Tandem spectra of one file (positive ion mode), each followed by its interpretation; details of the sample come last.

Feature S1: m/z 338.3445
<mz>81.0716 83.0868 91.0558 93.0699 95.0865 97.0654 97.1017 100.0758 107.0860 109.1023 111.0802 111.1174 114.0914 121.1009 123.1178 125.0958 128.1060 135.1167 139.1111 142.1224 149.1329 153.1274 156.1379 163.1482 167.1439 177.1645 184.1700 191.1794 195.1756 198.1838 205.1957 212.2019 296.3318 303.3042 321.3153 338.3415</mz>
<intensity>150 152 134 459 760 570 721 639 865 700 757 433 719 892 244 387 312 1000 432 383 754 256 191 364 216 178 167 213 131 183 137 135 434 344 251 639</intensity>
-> Precursor loses NH3 to 321.3153, H2O + NH3 to 303.3042, C2H2O to 296.3318. Peaks explained: 135.1167 C10H15+, 121.1009 C9H13+, 107.0860 C8H11+. Ion C22H44NO+, likely [M+H]+ of C22H43NO; structure open. Class: Fatty Acyls. Retention time: 836 s.

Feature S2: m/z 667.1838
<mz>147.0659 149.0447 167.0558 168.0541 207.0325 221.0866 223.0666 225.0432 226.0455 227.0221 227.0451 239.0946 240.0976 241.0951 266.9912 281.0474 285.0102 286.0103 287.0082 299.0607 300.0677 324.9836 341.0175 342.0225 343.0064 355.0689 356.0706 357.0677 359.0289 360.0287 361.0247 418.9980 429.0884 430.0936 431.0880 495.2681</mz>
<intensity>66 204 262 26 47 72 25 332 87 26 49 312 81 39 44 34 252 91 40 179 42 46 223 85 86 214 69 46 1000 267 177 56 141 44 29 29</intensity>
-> Likely siloxane background ion. Retention time: 884 s.

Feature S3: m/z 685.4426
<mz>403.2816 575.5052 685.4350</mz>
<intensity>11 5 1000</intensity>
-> Ion formula probably C42H63NaO4P+. This ion alone may not settle the call. Retention time: 913 s.

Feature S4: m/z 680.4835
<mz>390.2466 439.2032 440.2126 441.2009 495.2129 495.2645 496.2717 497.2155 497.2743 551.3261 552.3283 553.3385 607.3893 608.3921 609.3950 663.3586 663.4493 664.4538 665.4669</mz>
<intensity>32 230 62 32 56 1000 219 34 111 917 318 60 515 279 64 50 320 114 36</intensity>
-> Fragments: 663.4493 C42H64O4P+, 607.3893 C38H56O4P+, 551.3261 C34H48O4P+, 495.2645 C30H40O4P+. Ion formula probably C42H67NO4P+. Class: Organic phosphoric acids and derivatives. Retention time: 913 s.

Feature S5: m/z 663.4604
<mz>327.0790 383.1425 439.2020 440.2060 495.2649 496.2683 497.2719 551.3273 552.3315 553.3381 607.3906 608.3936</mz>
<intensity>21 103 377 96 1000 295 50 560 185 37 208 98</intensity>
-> [M+H]+ of C42H63O4P, probably Tris(2,4-di-tert-butylphenyl)phosphate, CC(C)(C)c1ccc(OP(=O)(Oc2ccc(C(C)(C)C)cc2C(C)(C)C)Oc2ccc(C(C)(C)C)cc2C(C)(C)C)c(C(C)(C)C)c1. Class: Organic phosphoric acids and derivatives. Retention time: 914 s.
Ranked candidates for C42H63O4P [M+H]+: Tris(2,4-di-tert-butylphenyl)phosphate, CC(C)(C)c1ccc(OP(=O)(Oc2ccc(C(C)(C)C)cc2C(C)(C)C)Oc2ccc(C(C)(C)C)cc2C(C)(C)C)c(C(C)(C)C)c1 0.84 | something else 0.16

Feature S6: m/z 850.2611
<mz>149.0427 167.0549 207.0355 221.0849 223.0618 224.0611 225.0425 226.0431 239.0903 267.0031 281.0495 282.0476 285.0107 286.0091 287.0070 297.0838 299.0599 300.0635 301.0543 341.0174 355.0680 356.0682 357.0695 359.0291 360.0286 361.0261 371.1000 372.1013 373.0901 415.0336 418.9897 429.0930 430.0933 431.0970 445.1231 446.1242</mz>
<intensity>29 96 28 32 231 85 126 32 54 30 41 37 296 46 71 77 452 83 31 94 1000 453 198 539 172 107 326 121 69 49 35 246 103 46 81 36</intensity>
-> Likely siloxane background ion. Retention time: 991 s.

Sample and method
MS platform: maXis
Run type: blank
Title: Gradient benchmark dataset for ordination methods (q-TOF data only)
